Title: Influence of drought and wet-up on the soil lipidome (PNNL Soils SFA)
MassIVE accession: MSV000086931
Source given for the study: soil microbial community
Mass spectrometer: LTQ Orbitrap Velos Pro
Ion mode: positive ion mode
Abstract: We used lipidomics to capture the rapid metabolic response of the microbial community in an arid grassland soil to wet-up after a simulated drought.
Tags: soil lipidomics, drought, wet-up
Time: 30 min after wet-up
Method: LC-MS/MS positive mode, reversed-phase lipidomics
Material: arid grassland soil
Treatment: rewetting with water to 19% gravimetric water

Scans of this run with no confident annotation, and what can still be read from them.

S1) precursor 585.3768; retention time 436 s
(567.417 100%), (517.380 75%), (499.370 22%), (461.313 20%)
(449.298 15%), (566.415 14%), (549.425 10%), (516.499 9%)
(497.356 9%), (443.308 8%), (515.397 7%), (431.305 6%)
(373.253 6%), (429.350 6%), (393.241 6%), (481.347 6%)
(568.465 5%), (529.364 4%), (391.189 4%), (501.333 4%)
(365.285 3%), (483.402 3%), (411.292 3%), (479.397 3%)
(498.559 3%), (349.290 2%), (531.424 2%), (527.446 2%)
Composition C35H53O7+; not identified further. This scan alone may not settle the call. Some main peaks are unassigned, so the spectrum may be mixed.

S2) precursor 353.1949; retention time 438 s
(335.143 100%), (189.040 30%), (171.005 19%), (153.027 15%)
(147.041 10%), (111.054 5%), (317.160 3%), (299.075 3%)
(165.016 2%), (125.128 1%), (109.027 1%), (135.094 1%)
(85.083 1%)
Composition C19H29O6+; not identified further. This scan alone may not settle the call. Some main peaks are unassigned, so the spectrum may be mixed.

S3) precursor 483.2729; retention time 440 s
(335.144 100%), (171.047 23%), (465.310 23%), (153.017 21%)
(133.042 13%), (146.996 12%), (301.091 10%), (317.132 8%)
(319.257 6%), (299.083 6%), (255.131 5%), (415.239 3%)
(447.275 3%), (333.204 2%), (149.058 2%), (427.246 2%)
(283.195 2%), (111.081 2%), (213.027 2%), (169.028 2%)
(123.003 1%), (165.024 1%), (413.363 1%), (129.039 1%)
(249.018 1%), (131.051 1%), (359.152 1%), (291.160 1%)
Tentative composition C29H39O6+. Another ion of the same compound would help confirm this. Some main peaks are unassigned, so the spectrum may be mixed.

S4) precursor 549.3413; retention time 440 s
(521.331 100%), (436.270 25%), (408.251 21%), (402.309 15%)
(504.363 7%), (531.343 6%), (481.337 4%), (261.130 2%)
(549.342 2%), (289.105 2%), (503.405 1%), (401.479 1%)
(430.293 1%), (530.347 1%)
Composition C32H45N4O4+; not identified further. This scan alone may not settle the call. Some main peaks are unassigned, so the spectrum may be mixed.

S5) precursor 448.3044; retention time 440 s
(249.148 100%) (C15H21O3+), (187.148 83%) (C14H19+), (205.158 44%) (C14H21O+), (231.137 25%) (C15H19O2+)
(263.127 16%) (C15H19O4+), (219.137 16%) (C14H19O2+), (433.237 15%), (305.210 14%) (C19H29O3+)
(420.224 7%), (95.085 7%) (C7H11+), (237.149 7%), (127.075 6%) (C7H11O2+)
(287.200 6%) (C19H27O2+), (245.118 4%), (430.281 4%), (404.175 4%)
(149.133 4%), (346.196 3%), (419.222 3%), (430.394 3%)
(429.057 3%), (123.117 3%), (327.252 3%), (114.132 3%)
(174.135 3%), (352.737 3%), (297.786 3%), (246.778 3%)
Tentative composition C26H42NO5+. Estimated probability 0.66.

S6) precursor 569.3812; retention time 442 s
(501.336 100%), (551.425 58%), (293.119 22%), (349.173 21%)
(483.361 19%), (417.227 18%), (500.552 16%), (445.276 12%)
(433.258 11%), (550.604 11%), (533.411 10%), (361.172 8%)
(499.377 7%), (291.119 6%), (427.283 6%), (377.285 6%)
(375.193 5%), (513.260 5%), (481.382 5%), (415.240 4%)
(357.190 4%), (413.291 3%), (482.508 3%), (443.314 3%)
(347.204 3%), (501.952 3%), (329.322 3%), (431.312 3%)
Tentative composition C35H53O6+. This scan alone may not settle the call.

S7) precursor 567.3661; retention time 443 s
(375.179 100%) (C21H27O6+), (357.169 50%) (C21H25O5+), (293.138 47%) (C16H21O5+), (237.075 46%) (C12H13O5+)
(345.169 25%) (C20H25O5+), (355.190 24%) (C22H27O4+), (275.127 24%) (C16H19O4+), (277.142 24%) (C16H21O4+)
(413.231 23%) (C25H33O5+), (495.309 19%) (C31H43O5+ (loss of C4H8O)), (499.304 19%) (C30H43O6+ (loss of C5H8)), (221.080 16%) (C12H13O4+)
(373.199 16%) (C22H29O5+), (295.116 15%) (C15H19O6+), (481.294 14%) (C30H41O5+ (loss of C5H10O)), (395.221 13%) (C25H31O4+)
(443.242 13%) (C26H35O6+), (299.126 13%) (C18H19O4+), (339.159 12%) (C21H23O4+), (567.364 12%) (C35H51O6+ (precursor))
(425.231 11%) (C26H33O5+), (133.101 11%) (C10H13+), (287.127 11%) (C17H19O4+), (337.179 10%) (C22H25O3+)
(327.158 9%) (C20H23O4+), (343.189 9%) (C21H27O4+), (359.184 8%) (C21H27O5+), (135.116 8%) (C10H15+)
Ion C35H51O6+, likely [M+H]+ of C35H50O6; structure open. Estimated probability 0.86.

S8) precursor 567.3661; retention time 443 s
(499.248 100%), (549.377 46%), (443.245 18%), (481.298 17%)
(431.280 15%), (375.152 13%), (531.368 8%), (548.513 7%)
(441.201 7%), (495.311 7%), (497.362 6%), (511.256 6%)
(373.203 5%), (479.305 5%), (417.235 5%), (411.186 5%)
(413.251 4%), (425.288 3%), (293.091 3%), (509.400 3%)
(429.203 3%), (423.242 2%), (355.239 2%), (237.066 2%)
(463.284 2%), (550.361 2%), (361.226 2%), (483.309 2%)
Composition C35H51O6+; not identified further. This scan alone may not settle the call. Some main peaks are unassigned, so the spectrum may be mixed.
